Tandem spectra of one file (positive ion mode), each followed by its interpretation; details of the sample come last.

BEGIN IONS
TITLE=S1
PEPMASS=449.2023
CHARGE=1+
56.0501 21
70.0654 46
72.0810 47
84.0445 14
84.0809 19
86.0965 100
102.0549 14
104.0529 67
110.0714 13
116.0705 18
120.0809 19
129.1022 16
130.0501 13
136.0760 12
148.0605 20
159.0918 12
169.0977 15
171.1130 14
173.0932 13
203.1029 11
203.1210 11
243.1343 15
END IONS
Small ions: 171.1130 C8H15N2O2+, 169.0977 C8H13N2O2+, 159.0918 C10H11N2+, 136.0760 C8H10NO+, 130.0501 C5H8NO3+, 116.0705 C5H10NO2+, 110.0714 C5H8N3+, 102.0549 C4H8NO2+, 86.0965 C5H12N+, 84.0809 C5H10N+, 84.0445 C4H6NO+, 72.0810 C4H10N+, 70.0654 C4H8N+, 56.0501 C3H6N+. Commonly read as 86.0965 (leucine or isoleucine immonium), 84.0809 (lysine or pipecolate immonium), 70.0654 (proline immonium), though other structures fit. Formula: undetermined. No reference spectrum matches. tR 72 s.

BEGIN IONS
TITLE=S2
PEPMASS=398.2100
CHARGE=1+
70.0655 88 C4H8N+
72.0811 62 C4H10N+
74.0604 9 C3H8NO+
84.0447 25 C4H6NO+
84.0808 43 C5H10N+
86.0966 100 C5H12N+
102.0550 10 C4H8NO2+
110.0714 94 C5H8N3+
120.0810 26
129.1027 43
129.1114 6
136.0758 23 C8H10NO+
156.0769 61 C6H10N3O2+
176.0815 7 C9H10N3O+
183.1493 6 C10H19N2O+
187.1080 26 C8H15N2O3+
221.1024 12
249.0980 29
267.1093 10
269.1606 6
298.1369 6
398.2078 31 C22H28N3O4+ (precursor)
END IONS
Tentative composition C22H28N3O4+. Estimated probability 0.69. tR 73 s.

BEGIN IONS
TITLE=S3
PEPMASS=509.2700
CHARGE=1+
70.0655 63 C4H8N+
72.0812 49 C4H10N+
84.0449 10 C4H6NO+
84.0808 28 C5H10N+
86.0966 65 C5H12N+
102.0554 12 C4H8NO2+
110.0716 40 C5H8N3+
120.0806 67
124.0873 13 C6H10N3+
129.1026 30
156.0767 13 C6H10N3O2+
159.0769 8 C6H11N2O3+
166.0608 8 C7H8N3O2+
170.0926 41 C7H12N3O2+
227.1148 8 C9H15N4O3+
235.1191 11 C11H15N4O2+
243.1334 9 C11H19N2O4+
324.1672 12 C14H22N5O4+
339.1651 10 C15H23N4O5+
425.9179 9
473.7063 7
509.2709 100 C23H37N6O7+ (precursor)
END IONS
C23H37N6O7+; most likely C23H36N6O7 as [M+H]+. No structure assigned. Class: Polypeptides. A better scan would help confirm this. Estimated probability 0.84. tR 75 s.
Possible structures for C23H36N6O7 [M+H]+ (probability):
- CCC(C)C(NC(=O)C1CCCN1)C(=O)NC(CCC(=O)O)C(=O)NC(Cc1cn(C)cn1)C(=O)O (in silico) 0.13
- CC(C)CC(NC(=O)C1CCCN1)C(=O)NC(CCC(=O)O)C(=O)NC(Cc1cn(C)cn1)C(=O)O (in silico) 0.04
- not listed 0.83

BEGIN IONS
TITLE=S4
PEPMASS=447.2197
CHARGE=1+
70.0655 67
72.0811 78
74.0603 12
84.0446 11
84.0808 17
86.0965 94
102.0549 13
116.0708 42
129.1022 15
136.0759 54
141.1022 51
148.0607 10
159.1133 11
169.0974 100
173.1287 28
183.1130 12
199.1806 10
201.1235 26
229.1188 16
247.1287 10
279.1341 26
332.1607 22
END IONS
Small ions: 173.1287 C8H17N2O2+, 169.0974 C8H13N2O2+, 159.1133 C7H15N2O2+, 148.0607 C5H10NO4+, 141.1022 C7H13N2O+, 136.0759 C8H10NO+, 116.0708 C5H10NO2+, 102.0549 C4H8NO2+, 86.0965 C5H12N+, 84.0808 C5H10N+, 84.0446 C4H6NO+, 74.0603 C3H8NO+, 72.0811 C4H10N+, 70.0655 C4H8N+. Commonly read as 136.0759 (tyrosine immonium), 86.0965 (leucine or isoleucine immonium), 84.0808 (lysine or pipecolate immonium), though other structures fit. Ranked ion formulas (unconfirmed): C17H31N6O8+ (100% of fragment height). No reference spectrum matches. tR 76 s.

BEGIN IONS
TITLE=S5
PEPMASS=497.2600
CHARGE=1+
70.0655 74 C4H8N+
72.0812 30 C4H10N+
74.0605 6 C3H8NO+
84.0444 10 C4H6NO+
84.0809 13 C5H10N+
86.0965 70 C5H12N+
102.0551 8 C4H8NO2+
110.0714 75 C5H8N3+
120.0807 26
127.0870 6 C6H11N2O+
129.1024 12
136.0759 36 C8H10NO+
140.0685 6 C5H11NNaO2+
142.0478 10 C4H9NNaO3+
156.0768 44 C6H10N3O2+
167.0921 6
175.1195 7 C6H15N4O2+
251.1498 7
255.1426 7 C9H20N4NaO3+
322.2094 9 C15H29N3NaO3+
368.2161 28 C16H31N3NaO5+
497.2581 100 C21H38N4NaO8+ (precursor)
END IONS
C21H38N4NaO8+; most likely C21H38N4O8 as [M+Na]+. No structure assigned. Another ion of the same compound would help confirm this. Estimated probability 0.82. tR 76 s.

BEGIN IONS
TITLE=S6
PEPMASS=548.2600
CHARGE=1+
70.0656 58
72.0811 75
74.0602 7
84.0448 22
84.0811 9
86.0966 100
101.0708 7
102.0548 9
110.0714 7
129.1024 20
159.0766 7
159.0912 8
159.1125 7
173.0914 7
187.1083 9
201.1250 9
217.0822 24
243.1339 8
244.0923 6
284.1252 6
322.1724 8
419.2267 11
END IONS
Small ions: 159.0912 C10H11N2+, 159.0766 C6H11N2O3+, 110.0714 C5H8N3+, 102.0548 C4H8NO2+, 101.0708 C4H9N2O+, 86.0966 C5H12N+, 84.0811 C5H10N+, 84.0448 C4H6NO+, 74.0602 C3H8NO+, 72.0811 C4H10N+, 70.0656 C4H8N+. Commonly read as 86.0966 (leucine or isoleucine immonium), 84.0448 (glutamate or glutamine fragment), 70.0656 (proline immonium), though other structures fit. Ranked ion formulas (unconfirmed): C27H38N3O9+ (93% of fragment height). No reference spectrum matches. tR 77 s.

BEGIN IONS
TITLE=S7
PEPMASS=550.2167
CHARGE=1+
56.0499 25 C3H6N+
70.0654 55 C4H8N+
72.0811 51 C4H10N+
84.0446 14 C4H6NO+
84.0810 13 C5H10N+
86.0966 100 C5H12N+
102.0547 13 C4H8NO2+
104.0528 75 C4H10NS+
129.1019 8
133.0609 7 C4H9N2O3+
159.0916 14 C10H11N2+
171.0761 15 C7H11N2O3+
173.0569 7
183.1131 16 C9H15N2O2+
191.0674 7 C6H11N2O5+
201.1239 29 C9H17N2O3+
213.0877 8 C9H13N2O4+
219.0802 13
229.1187 26 C10H17N2O4+
244.0911 7 C13H14N3S+
247.0751 10
254.1189 6
END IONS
C21H36N5O10S+; most likely C21H35N5O10S as [M+H]+. No structure assigned. Estimated probability 0.88. tR 78 s.

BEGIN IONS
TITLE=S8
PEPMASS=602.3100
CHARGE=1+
70.0655 74 C4H8N+
72.0811 35 C4H10N+
84.0446 14 C4H6NO+
84.0810 64 C5H10N+
86.0965 100 C5H12N+
101.0711 9 C4H9N2O+
126.0917 9 C7H12NO+
129.1022 61
130.0501 10 C5H8NO3+
200.1394 24 C9H18N3O2+
201.0877 8 C8H13N2O4+
204.1346 10 C8H18N3O3+
211.1083 12 C10H15N2O3+
214.1186 8 C9H16N3O3+
228.1347 41 C10H18N3O3+
229.1557 9 C11H21N2O3+
242.1505 11 C11H20N3O3+
244.0945 8
245.1129 8 C10H17N2O5+
258.1084 10 C10H16N3O5+
285.1559 14 C18H23NS+•
343.1631 11 C16H25NO7+•
END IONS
Tentative composition C28H48N3O9S+. This spectrum alone may not be enough to confirm it. Estimated probability 0.59. tR 79 s.

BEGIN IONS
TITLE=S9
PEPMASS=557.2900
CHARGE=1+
70.0654 100 C4H8N+
71.0689 7
72.0811 34 C4H10N+
84.0443 6 C4H6NO+
84.0810 27 C5H10N+
86.0966 64 C5H12N+
108.9860 7
110.0714 14 C5H8N3+
115.1074 7
122.0573 7 C5H9NNaO+
127.0864 12 C6H11N2O+
129.1026 22
135.9204 7
147.0764 7 C5H11N2O3+
157.1338 8 C8H17N2O+
183.1479 7
213.0655 8 C12H9N2O2+
234.2712 8
245.1139 13
373.3547 7
555.0427 8
END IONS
Tentative composition C22H42N6NaO9+. Another ion of the same compound would help confirm this. Estimated probability 0.71. tR 80 s.

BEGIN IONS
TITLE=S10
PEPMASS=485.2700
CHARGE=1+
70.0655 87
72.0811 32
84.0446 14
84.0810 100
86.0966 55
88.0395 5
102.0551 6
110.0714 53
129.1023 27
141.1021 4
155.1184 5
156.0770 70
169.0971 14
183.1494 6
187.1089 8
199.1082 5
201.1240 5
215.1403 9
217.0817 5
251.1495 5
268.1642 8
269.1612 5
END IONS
Small ions: 169.0971 C8H13N2O2+, 156.0770 C6H10N3O2+, 155.1184 C8H15N2O+, 110.0714 C5H8N3+, 102.0551 C4H8NO2+, 86.0966 C5H12N+, 84.0810 C5H10N+, 84.0446 C4H6NO+, 72.0811 C4H10N+, 70.0655 C4H8N+. Commonly read as 110.0714 (histidine immonium), 86.0966 (leucine or isoleucine immonium), 84.0810 (lysine or pipecolate immonium), though other structures fit. Formula: undetermined. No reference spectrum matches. tR 81 s.

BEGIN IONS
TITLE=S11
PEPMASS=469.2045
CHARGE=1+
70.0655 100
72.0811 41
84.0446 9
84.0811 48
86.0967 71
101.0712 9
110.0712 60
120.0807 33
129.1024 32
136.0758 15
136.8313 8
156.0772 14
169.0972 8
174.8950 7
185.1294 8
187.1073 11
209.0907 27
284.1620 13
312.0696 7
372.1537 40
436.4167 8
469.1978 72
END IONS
Small ions: 169.0972 C8H13N2O2+, 136.0758 C8H10NO+, 110.0712 C5H8N3+, 101.0712 C4H9N2O+, 86.0967 C5H12N+, 84.0811 C5H10N+, 84.0446 C4H6NO+, 72.0811 C4H10N+, 70.0655 C4H8N+. Commonly read as 136.0758 (tyrosine immonium), 110.0712 (histidine immonium), 86.0967 (leucine or isoleucine immonium), though other structures fit. Formula: undetermined. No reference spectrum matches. tR 81 s.

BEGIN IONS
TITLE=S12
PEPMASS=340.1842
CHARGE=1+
56.0501 3 C3H6N+
70.0655 31 C4H8N+
72.0812 11 C4H10N+
83.0606 13 C4H7N2+
84.0447 10 C4H6NO+
84.0809 23 C5H10N+
86.0965 27 C5H12N+
110.0716 20 C5H8N3+
116.0707 13 C5H10NO2+
120.0809 23
128.0321 17 C3H7NNaO3+
129.1024 14
156.0769 5 C6H10N3O2+
182.1289 34 C9H16N3O+
196.1443 11 C10H18N3O+
197.0902 4 C7H14N2NaO3+
197.1297 4
210.1236 4 C10H16N3O2+
224.1393 4 C11H18N3O2+
227.1002 48 C8H16N2NaO4+
241.1162 22 C9H18N2NaO4+
340.1846 100 C14H27N3NaO5+ (precursor)
END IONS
C14H27N3NaO5+; most likely C14H27N3O5 as [M+Na]+. No structure assigned. Estimated probability 0.74. tR 82 s.

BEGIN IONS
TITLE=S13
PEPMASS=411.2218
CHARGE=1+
56.0500 8 C3H6N+
70.0655 59 C4H8N+
72.0811 28 C4H10N+
84.0446 13 C4H6NO+
84.0809 38 C5H10N+
86.0965 65 C5H12N+
104.0530 32
110.0715 30 C5H8N3+
120.0808 45
129.1021 30
130.0497 7 C5H8NO3+
132.0813 7 C9H10N+
136.0759 25 C8H10NO+
159.0927 10 C10H11N2+
170.0597 7 C11H8NO+
217.1351 6
261.0911 7
264.1692 21 C12H23N3NaO2+
310.1729 11 C13H25N3NaO4+
312.1192 8
312.1512 36
411.2238 100 C17H32N4NaO6+ (precursor)
END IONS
C17H32N4NaO6+; most likely C17H32N4O6 as [M+Na]+. No structure assigned. A better scan would help confirm this. Estimated probability 0.90. tR 82 s.

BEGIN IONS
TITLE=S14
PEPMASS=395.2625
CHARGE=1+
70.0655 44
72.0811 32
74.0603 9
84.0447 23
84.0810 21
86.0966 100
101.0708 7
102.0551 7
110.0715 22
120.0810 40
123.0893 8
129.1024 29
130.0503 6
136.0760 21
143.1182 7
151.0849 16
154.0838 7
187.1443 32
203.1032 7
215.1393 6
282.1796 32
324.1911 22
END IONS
Small ions: 143.1182 C7H15N2O+, 136.0760 C8H10NO+, 130.0503 C5H8NO3+, 110.0715 C5H8N3+, 102.0551 C4H8NO2+, 101.0708 C4H9N2O+, 86.0966 C5H12N+, 84.0810 C5H10N+, 84.0447 C4H6NO+, 74.0603 C3H8NO+, 72.0811 C4H10N+, 70.0655 C4H8N+. Commonly read as 136.0760 (tyrosine immonium), 110.0715 (histidine immonium), 84.0810 (lysine or pipecolate immonium), though other structures fit. Formula: undetermined. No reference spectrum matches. tR 83 s.

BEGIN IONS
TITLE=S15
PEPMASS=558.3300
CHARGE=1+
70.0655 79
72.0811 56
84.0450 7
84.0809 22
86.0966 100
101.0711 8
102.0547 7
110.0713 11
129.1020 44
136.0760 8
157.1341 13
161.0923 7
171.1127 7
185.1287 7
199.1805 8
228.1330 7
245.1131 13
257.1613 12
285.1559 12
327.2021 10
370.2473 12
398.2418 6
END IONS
Small ions: 161.0923 C6H13N2O3+, 157.1341 C8H17N2O+, 136.0760 C8H10NO+, 110.0713 C5H8N3+, 102.0547 C4H8NO2+, 101.0711 C4H9N2O+, 86.0966 C5H12N+, 84.0809 C5H10N+, 84.0450 C4H6NO+, 72.0811 C4H10N+, 70.0655 C4H8N+. Commonly read as 86.0966 (leucine or isoleucine immonium), 84.0809 (lysine or pipecolate immonium), 70.0655 (proline immonium), though other structures fit. Formula: undetermined. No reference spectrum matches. tR 83 s.

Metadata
Source: Mus musculus
Instrument: Q Exactive
Study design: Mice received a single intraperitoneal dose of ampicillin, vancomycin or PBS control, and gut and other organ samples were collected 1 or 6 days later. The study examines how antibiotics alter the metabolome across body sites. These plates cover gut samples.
Extract: methanol-water (1:1)
Method: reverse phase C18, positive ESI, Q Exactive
Dataset: ABX 3D Mouse Plates 1-16
MassIVE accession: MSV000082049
